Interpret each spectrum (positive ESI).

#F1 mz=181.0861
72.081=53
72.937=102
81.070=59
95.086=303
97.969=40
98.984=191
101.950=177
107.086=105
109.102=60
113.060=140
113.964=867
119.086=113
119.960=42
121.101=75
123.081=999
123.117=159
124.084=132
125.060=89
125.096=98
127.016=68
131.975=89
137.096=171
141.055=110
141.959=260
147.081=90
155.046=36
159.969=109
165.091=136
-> Likely formula C10H12O3 ([M+H]+, ion C10H13O3+). Elutes at 3.1 min.

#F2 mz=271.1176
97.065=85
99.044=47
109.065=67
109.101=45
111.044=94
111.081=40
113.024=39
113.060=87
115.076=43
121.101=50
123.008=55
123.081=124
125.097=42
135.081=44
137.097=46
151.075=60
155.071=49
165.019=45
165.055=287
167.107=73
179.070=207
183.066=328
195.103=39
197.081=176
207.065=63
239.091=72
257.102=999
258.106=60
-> Likely formula C13H18O6 ([M+H]+, ion C13H19O6+). Elutes at 3.8 min.
Assigned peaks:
  m/z 97.065 C6H9O+
  m/z 99.044 C5H7O2+
  m/z 109.065 C7H9O+
  m/z 109.101 C8H13+
  m/z 111.044 C6H7O2+
  m/z 113.060 C6H9O2+
  m/z 115.076 C6H11O2+
  m/z 121.101 C9H13+
  m/z 125.097 C8H13O+
  m/z 135.081 C9H11O+
  m/z 137.097 C9H13O+
  m/z 151.075 C9H11O2+
  m/z 155.071 C8H11O3+
  m/z 165.055 C9H9O3+
  m/z 167.107 C10H15O2+
  m/z 179.070 C10H11O3+ loss of C3H8O3
  m/z 183.066 C9H11O4+ loss of C4H8O2
  m/z 197.081 C10H13O4+ loss of C3H6O2
  m/z 207.065 C11H11O4+ loss of C2H8O2
  m/z 239.091 C12H15O5+ loss of CH4O
  m/z 257.102 C12H17O6+ loss of CH2

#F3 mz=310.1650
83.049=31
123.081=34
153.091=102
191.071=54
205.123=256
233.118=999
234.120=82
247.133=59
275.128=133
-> Likely formula C16H20O5 ([M+NH4]+, ion C16H24NO5+). Elutes at 4.3 min.
Assigned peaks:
  m/z 153.091 C9H13O2+
  m/z 191.071 C11H11O3+
  m/z 205.123 C13H17O2+
  m/z 233.118 C14H17O3+ loss of C2H7NO2
  m/z 247.133 C15H19O3+ loss of CH5NO2
  m/z 275.128 C16H19O4+ loss of H2O + NH3

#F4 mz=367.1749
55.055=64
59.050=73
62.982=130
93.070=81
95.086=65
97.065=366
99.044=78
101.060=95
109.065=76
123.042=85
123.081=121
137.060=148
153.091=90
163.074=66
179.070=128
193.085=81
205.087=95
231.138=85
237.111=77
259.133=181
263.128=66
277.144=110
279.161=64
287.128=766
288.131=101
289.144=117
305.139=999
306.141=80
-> Tentative composition C19H27O7+. Another ion of the same compound would help confirm this. Elutes at 4.3 min.
Assigned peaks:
  m/z 55.055 C4H7+
  m/z 59.050 C3H7O+
  m/z 93.070 C7H9+
  m/z 95.086 C7H11+
  m/z 97.065 C6H9O+
  m/z 99.044 C5H7O2+
  m/z 101.060 C5H9O2+
  m/z 109.065 C7H9O+
  m/z 137.060 C8H9O2+
  m/z 153.091 C9H13O2+
  m/z 179.070 C10H11O3+
  m/z 205.087 C12H13O3+
  m/z 231.138 C15H19O2+
  m/z 259.133 C16H19O3+
  m/z 263.128 C15H19O4+
  m/z 277.144 C16H21O4+ loss of C3H6O3
  m/z 287.128 C17H19O4+ loss of C2H8O3
  m/z 289.144 C17H21O4+ loss of C2H6O3
  m/z 305.139 C17H21O5+ loss of C2H6O2

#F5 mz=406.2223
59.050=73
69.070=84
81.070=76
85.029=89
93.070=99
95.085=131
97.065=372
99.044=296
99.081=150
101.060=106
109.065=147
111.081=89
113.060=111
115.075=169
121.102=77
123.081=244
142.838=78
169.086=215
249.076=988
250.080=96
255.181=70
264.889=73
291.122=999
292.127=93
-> Tentative formulas, best first: C22H32NO6+ (score 0.67, explains 90%). If C22H32NO6+: main product ions: 291.122 C16H19O5+, 249.076 C13H13O5+, 169.086 C9H13O3+, 121.102 C9H13+, 115.075 C6H11O2+, 113.060 C6H9O2+, 111.081 C7H11O+, 109.065 C7H9O+, 101.060 C5H9O2+, 99.081 C6H11O+, 99.044 C5H7O2+, 97.065 C6H9O+, 95.085 C7H11+, 93.070 C7H9+, 85.029 C4H5O2+, 81.070 C6H9+, 69.070 C5H9+, 59.050 C3H7O+. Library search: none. Elutes at 4.5 min.

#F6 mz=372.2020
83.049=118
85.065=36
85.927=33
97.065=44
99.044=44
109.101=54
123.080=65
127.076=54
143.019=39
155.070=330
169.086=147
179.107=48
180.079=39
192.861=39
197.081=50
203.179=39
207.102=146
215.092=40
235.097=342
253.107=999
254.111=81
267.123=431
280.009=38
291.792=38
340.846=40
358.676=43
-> Tentative composition C18H30NO7+. Elutes at 4.5 min.
Assigned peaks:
  m/z 83.049 C5H7O+
  m/z 97.065 C6H9O+
  m/z 99.044 C5H7O2+
  m/z 109.101 C8H13+
  m/z 127.076 C7H11O2+
  m/z 155.070 C8H11O3+
  m/z 169.086 C9H13O3+
  m/z 179.107 C11H15O2+
  m/z 197.081 C10H13O4+
  m/z 207.102 C12H15O3+
  m/z 253.107 C13H17O5+
  m/z 267.123 C14H19O5+

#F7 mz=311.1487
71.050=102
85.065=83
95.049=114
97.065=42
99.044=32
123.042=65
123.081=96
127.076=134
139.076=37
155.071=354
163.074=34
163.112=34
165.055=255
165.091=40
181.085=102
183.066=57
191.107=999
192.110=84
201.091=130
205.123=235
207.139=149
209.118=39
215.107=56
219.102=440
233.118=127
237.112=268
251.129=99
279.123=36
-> Tentative composition C16H23O6+. Elutes at 4.5 min.
Assigned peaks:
  m/z 71.050 C4H7O+
  m/z 85.065 C5H9O+
  m/z 95.049 C6H7O+
  m/z 97.065 C6H9O+
  m/z 127.076 C7H11O2+
  m/z 155.071 C8H11O3+
  m/z 165.055 C9H9O3+
  m/z 165.091 C10H13O2+
  m/z 183.066 C9H11O4+
  m/z 191.107 C12H15O2+
  m/z 201.091 C13H13O2+
  m/z 205.123 C13H17O2+
  m/z 207.139 C13H19O2+
  m/z 215.107 C14H15O2+ loss of C2H8O4
  m/z 219.102 C13H15O3+ loss of C3H8O3
  m/z 233.118 C14H17O3+ loss of C2H6O3
  m/z 237.112 C13H17O4+ loss of C3H6O2
  m/z 251.129 C14H19O4+ loss of C2H4O2

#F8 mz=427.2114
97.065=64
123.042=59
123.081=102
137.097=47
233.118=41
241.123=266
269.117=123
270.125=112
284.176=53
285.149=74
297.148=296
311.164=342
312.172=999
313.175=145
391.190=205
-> Tentative composition C25H31O6+. Another ion of the same compound would help confirm this. Elutes at 4.9 min.
Assigned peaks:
  m/z 97.065 C6H9O+
  m/z 137.097 C9H13O+
  m/z 233.118 C14H17O3+
  m/z 241.123 C16H17O2+
  m/z 269.117 C17H17O3+
  m/z 270.125 C17H18O3+•
  m/z 285.149 C18H21O3+
  m/z 311.164 C20H23O3+
  m/z 312.172 C20H24O3+•

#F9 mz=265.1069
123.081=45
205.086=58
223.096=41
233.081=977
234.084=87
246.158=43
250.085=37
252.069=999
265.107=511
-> Likely formula C14H16O5 ([M+H]+, ion C14H17O5+). Elutes at 4.9 min.

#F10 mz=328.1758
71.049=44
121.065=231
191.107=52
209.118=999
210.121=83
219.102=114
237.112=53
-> Likely formula C16H22O6 ([M+NH4]+, ion C16H26NO6+). Elutes at 5.0 min.
Assigned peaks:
  m/z 71.049 C4H7O+
  m/z 121.065 C8H9O+
  m/z 191.107 C12H15O2+
  m/z 209.118 C12H17O3+
  m/z 219.102 C13H15O3+

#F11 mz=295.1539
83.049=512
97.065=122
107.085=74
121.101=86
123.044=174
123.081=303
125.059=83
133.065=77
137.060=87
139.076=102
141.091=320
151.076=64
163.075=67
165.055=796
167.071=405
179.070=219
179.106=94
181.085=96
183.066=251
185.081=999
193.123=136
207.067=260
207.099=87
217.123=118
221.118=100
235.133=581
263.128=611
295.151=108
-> Likely formula C16H22O5 ([M+H]+, ion C16H23O5+). Elutes at 5.1 min.
Assigned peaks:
  m/z 83.049 C5H7O+
  m/z 97.065 C6H9O+
  m/z 107.085 C8H11+
  m/z 121.101 C9H13+
  m/z 123.044 C7H7O2+
  m/z 125.059 C7H9O2+
  m/z 133.065 C9H9O+
  m/z 137.060 C8H9O2+
  m/z 139.076 C8H11O2+
  m/z 141.091 C8H13O2+
  m/z 151.076 C9H11O2+
  m/z 165.055 C9H9O3+
  m/z 167.071 C9H11O3+
  m/z 179.070 C10H11O3+
  m/z 183.066 C9H11O4+
  m/z 185.081 C9H13O4+
  m/z 193.123 C12H17O2+
  m/z 207.067 C11H11O4+ loss of C5H12O
  m/z 217.123 C14H17O2+ loss of C2H6O3
  m/z 221.118 C13H17O3+ loss of C3H6O2
  m/z 235.133 C14H19O3+ loss of C2H4O2
  m/z 263.128 C15H19O4+ loss of CH4O

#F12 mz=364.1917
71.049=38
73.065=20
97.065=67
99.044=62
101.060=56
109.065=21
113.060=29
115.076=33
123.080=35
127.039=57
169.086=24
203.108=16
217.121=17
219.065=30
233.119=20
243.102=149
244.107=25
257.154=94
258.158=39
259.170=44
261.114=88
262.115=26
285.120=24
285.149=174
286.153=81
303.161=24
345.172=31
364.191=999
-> Small ions: 127.039 C6H7O3+, 115.076 C6H11O2+, 113.060 C6H9O2+, 109.065 C7H9O+, 101.060 C5H9O2+, 99.044 C5H7O2+, 97.065 C6H9O+, 73.065 C4H9O+, 71.049 C4H7O+. Tentative formulas, best first: C23H26NO3+ (score 0.29, explains 69%). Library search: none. Elutes at 5.2 min.

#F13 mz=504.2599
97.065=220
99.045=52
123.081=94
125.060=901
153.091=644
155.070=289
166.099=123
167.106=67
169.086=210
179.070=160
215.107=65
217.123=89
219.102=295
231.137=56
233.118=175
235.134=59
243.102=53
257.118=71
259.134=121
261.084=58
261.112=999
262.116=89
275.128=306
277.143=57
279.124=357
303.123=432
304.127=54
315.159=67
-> Likely formula C27H34O8 ([M+NH4]+, ion C27H38NO8+). Elutes at 5.2 min.
Assigned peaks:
  m/z 97.065 C6H9O+
  m/z 99.045 C5H7O2+
  m/z 125.060 C7H9O2+
  m/z 153.091 C9H13O2+
  m/z 155.070 C8H11O3+
  m/z 166.099 C10H14O2+•
  m/z 167.106 C10H15O2+
  m/z 169.086 C9H13O3+
  m/z 179.070 C10H11O3+
  m/z 215.107 C14H15O2+
  m/z 217.123 C14H17O2+
  m/z 219.102 C13H15O3+
  m/z 233.118 C14H17O3+
  m/z 235.134 C14H19O3+
  m/z 243.102 C15H15O3+
  m/z 257.118 C16H17O3+
  m/z 259.134 C16H19O3+
  m/z 261.112 C15H17O4+
  m/z 275.128 C16H19O4+
  m/z 277.143 C16H21O4+
  m/z 279.124 C15H19O5+
  m/z 303.123 C17H19O5+

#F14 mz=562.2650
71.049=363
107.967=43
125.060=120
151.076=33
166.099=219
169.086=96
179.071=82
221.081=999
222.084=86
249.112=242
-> Tentative composition C29H40NO10+. Elutes at 5.3 min.
Assigned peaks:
  m/z 71.049 C4H7O+
  m/z 125.060 C7H9O2+
  m/z 166.099 C10H14O2+•
  m/z 169.086 C9H13O3+
  m/z 179.071 C10H11O3+
  m/z 221.081 C12H13O4+
  m/z 249.112 C14H17O4+

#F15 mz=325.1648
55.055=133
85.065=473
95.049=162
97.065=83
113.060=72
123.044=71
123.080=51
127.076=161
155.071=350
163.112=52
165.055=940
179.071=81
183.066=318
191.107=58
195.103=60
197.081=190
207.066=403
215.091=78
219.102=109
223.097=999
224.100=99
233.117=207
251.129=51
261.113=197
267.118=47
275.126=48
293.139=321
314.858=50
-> Neutral losses: CH4O to 293.139. Tentative formulas, best first: C17H25O6+ (score 0.85, explains 97%). The first would be C17H24O6 as [M+H]+. If C17H25O6+: fragment formulas: 293.139 C16H21O5+, 261.113 C15H17O4+, 251.129 C14H19O4+, 233.117 C14H17O3+, 223.097 C12H15O4+, 219.102 C13H15O3+, 215.091 C10H15O5+, 207.066 C11H11O4+, 197.081 C10H13O4+, 195.103 C11H15O3+, 191.107 C12H15O2+, 183.066 C9H11O4+, 179.071 C10H11O3+, 165.055 C9H9O3+, 163.112 C11H15O+, 155.071 C8H11O3+, 127.076 C7H11O2+, 123.044 C7H7O2+, 113.060 C6H9O2+, 97.065 C6H9O+, 95.049 C6H7O+, 85.065 C5H9O+, 55.055 C4H7+. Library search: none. Elutes at 5.4 min.

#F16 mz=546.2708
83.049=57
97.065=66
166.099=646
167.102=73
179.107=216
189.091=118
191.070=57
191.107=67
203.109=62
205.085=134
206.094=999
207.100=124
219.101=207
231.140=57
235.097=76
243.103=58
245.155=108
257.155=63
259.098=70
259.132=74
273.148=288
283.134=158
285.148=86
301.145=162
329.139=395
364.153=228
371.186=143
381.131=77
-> Small ions: 97.065 C6H9O+, 83.049 C5H7O+. No confident formula. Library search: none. Elutes at 5.6 min.

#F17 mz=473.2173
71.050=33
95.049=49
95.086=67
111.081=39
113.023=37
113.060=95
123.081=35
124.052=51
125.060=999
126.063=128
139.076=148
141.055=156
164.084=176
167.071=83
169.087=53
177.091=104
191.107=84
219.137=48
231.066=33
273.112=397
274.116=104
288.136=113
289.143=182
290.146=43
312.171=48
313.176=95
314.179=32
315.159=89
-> Small ions: 169.087 C9H13O3+, 141.055 C7H9O3+, 139.076 C8H11O2+, 125.060 C7H9O2+, 113.060 C6H9O2+, 95.086 C7H11+. No confident formula. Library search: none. Elutes at 5.6 min.

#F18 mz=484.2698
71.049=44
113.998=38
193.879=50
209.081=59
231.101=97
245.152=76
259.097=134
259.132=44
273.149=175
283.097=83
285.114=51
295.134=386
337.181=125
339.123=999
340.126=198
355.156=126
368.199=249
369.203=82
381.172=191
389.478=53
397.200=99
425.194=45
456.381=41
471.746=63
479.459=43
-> Tentative composition C28H38NO6+. Elutes at 5.6 min.
Assigned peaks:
  m/z 71.049 C4H7O+
  m/z 209.081 C11H13O4+
  m/z 259.097 C15H15O4+
  m/z 273.149 C17H21O3+
  m/z 283.097 C17H15O4+
  m/z 295.134 C19H19O3+
  m/z 337.181 C22H25O3+
  m/z 339.123 C20H19O5+
  m/z 355.156 C21H23O5+
  m/z 368.199 C23H28O4+•
  m/z 381.172 C23H25O5+

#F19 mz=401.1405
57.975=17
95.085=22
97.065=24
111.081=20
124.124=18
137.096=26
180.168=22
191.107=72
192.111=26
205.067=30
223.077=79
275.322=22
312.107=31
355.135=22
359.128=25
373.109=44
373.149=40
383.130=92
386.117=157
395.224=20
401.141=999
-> Neutral losses: H2O to 383.130, C2H4 to 373.109, CH2O2 to 355.135. Small ions: 111.081 C7H11O+, 97.065 C6H9O+, 95.085 C7H11+. No confident formula. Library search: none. Elutes at 5.7 min.

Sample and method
Sample origin: Homo sapiens
MS platform: Q Exactive
Preparation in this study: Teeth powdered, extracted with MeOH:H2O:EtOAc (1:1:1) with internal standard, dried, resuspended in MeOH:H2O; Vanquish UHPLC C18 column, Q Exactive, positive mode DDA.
Treatment: peroxymonosulfate bleaching
Material: tooth crown (enamel and dentin)
Method: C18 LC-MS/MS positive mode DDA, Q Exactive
Data set: phase 3 300 human teeth samples
